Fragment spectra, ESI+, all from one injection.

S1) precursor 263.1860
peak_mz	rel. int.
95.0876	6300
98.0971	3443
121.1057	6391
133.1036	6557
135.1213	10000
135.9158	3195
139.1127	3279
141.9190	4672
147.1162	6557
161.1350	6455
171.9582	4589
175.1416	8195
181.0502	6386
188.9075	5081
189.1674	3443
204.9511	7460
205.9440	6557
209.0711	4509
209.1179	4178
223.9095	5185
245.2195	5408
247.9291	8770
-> By mass alone: 98.0971 C6H12N+. Retention 0.0 min.

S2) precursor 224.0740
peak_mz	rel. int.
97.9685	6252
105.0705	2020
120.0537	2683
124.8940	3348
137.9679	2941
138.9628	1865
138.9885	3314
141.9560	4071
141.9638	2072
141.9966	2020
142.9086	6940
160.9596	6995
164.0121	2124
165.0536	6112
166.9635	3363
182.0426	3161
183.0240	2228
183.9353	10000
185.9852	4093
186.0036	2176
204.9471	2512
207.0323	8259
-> By mass alone: 105.0705 C8H9+. Retention 0.1 min.

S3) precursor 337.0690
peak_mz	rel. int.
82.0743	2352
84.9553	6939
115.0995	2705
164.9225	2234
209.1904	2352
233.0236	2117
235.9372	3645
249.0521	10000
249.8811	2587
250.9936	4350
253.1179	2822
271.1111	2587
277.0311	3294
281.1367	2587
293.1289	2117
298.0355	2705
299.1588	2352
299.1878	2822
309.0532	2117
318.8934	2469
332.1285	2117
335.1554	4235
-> Tentative composition C17H14NaO6+. Retention 0.5 min.

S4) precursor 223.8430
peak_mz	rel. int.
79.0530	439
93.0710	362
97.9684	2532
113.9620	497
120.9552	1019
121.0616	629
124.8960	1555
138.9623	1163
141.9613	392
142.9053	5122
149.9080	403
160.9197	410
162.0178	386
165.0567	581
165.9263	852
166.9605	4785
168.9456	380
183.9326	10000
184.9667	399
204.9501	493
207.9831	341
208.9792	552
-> Reads as inorganic or metal-containing ion. Retention 0.5 min.

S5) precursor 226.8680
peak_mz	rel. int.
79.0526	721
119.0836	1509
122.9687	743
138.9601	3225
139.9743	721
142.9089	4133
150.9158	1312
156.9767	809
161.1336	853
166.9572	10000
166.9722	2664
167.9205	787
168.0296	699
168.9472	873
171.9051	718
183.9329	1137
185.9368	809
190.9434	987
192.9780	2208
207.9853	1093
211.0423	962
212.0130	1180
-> Reads as inorganic or metal-containing ion. Retention 0.5 min.

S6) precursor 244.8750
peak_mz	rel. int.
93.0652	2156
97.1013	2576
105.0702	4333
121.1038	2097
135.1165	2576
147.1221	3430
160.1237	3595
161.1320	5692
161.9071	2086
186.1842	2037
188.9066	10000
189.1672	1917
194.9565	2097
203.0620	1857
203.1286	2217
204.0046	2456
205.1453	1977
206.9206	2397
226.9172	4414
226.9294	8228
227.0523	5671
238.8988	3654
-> No annotation. Retention 0.5 min.

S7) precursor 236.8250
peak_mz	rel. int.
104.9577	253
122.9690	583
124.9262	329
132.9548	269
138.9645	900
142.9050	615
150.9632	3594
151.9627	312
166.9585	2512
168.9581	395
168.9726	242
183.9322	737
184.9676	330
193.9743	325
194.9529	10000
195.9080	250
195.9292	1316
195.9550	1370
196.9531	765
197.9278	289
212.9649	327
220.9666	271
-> Reads as inorganic or metal-containing ion. Retention 0.5 min.

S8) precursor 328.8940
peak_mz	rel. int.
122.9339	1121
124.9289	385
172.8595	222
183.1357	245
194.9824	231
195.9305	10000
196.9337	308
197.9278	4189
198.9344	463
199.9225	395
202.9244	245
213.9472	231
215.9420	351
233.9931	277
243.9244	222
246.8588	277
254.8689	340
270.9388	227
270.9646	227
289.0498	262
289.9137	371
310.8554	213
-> Reads as inorganic or metal-containing ion. Retention 0.5 min.

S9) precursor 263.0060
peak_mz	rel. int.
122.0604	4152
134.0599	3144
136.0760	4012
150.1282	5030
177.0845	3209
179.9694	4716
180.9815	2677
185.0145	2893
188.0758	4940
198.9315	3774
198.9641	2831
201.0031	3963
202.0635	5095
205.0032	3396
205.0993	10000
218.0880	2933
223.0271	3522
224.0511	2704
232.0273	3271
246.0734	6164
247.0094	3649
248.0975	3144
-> No confident match or formula. Retention 0.6 min.

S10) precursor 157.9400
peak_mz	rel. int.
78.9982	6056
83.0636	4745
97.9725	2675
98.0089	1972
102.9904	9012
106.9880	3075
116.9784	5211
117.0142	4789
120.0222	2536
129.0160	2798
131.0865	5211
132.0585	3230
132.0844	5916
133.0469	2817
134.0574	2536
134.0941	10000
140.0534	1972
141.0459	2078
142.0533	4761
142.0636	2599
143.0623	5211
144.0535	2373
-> No annotation. Retention 0.6 min.

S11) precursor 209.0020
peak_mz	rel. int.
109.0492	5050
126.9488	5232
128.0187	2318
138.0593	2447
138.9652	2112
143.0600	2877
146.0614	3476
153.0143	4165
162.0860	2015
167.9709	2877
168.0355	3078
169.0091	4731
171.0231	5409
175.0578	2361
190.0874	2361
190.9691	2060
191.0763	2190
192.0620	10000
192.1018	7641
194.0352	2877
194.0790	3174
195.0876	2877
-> No confident match or formula. Retention 0.6 min.

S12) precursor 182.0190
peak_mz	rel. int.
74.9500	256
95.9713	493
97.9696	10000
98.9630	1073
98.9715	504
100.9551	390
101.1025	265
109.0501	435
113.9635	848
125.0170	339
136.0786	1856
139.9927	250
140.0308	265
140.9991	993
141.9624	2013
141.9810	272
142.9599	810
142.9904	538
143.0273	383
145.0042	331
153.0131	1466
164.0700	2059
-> Reads as inorganic or metal-containing ion. A better scan would help confirm this. Retention 0.6 min.

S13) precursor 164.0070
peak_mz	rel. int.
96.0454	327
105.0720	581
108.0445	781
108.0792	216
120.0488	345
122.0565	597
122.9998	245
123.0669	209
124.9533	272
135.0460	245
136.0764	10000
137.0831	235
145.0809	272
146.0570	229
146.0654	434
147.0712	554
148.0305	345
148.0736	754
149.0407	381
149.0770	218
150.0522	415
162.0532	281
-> No confident match or formula. Retention 0.6 min.

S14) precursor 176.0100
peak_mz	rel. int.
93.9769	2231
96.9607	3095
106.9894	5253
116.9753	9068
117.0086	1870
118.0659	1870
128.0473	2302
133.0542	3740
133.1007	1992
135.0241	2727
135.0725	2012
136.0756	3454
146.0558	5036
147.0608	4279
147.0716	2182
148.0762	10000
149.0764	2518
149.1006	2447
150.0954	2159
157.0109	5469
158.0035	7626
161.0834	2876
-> Unknown. Retention 0.6 min.

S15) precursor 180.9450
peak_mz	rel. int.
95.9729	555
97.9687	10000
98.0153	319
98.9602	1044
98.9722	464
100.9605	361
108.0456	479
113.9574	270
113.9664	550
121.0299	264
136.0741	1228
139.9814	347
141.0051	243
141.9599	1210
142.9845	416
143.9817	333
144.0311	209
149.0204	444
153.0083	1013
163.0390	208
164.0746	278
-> Reads as inorganic or metal-containing ion. Retention 0.8 min.

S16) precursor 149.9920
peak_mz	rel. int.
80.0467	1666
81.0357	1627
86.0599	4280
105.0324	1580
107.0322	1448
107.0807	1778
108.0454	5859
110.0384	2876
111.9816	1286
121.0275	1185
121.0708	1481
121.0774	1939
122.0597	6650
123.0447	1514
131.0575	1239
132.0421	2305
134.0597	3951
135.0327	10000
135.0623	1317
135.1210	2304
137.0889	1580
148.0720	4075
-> Unassigned. Retention 0.9 min.

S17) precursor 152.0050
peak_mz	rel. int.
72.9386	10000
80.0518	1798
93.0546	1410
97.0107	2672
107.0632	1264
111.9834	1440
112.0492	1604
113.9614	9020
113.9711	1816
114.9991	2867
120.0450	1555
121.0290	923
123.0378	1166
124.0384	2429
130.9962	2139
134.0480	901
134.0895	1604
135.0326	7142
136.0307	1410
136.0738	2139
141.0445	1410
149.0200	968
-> Unassigned. Retention 0.9 min.

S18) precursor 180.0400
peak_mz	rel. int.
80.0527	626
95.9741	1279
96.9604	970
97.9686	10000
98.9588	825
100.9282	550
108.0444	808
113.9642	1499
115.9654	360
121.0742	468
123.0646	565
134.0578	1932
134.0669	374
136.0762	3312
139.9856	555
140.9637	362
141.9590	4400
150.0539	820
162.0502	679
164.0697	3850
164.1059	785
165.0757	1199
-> Reads as inorganic or metal-containing ion. A better scan would help confirm this. Retention 0.9 min.

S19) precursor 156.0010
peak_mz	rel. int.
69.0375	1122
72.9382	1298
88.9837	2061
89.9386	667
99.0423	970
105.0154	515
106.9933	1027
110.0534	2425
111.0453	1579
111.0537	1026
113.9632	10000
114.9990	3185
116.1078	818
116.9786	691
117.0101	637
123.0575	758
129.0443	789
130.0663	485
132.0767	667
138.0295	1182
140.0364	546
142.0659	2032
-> No annotation. Retention 0.9 min.

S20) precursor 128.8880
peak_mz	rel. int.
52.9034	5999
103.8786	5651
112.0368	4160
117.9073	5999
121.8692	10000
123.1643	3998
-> Reads as inorganic or metal-containing ion. Retention 0.9 min.

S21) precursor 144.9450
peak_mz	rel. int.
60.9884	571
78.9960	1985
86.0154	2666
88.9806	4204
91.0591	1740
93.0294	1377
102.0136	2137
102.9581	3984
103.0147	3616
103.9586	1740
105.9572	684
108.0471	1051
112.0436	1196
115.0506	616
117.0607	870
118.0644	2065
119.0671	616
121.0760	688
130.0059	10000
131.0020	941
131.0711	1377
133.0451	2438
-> Unassigned. Retention 0.9 min.

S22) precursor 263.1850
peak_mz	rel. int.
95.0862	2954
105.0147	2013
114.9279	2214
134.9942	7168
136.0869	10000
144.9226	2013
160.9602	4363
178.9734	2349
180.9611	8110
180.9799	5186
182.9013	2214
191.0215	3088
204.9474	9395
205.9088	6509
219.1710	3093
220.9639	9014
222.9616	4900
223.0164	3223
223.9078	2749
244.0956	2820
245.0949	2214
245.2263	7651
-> By mass alone: 136.0869 C7H10N3+, 95.0862 C7H11+. Retention 1.0 min.

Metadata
Organism or sample type: Lecanicillium psalliotae
MS platform: Xevo TQ MS
Strain: H35
Medium: coffee
Project: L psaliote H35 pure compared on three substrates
Keywords: Hyperparasite fungi
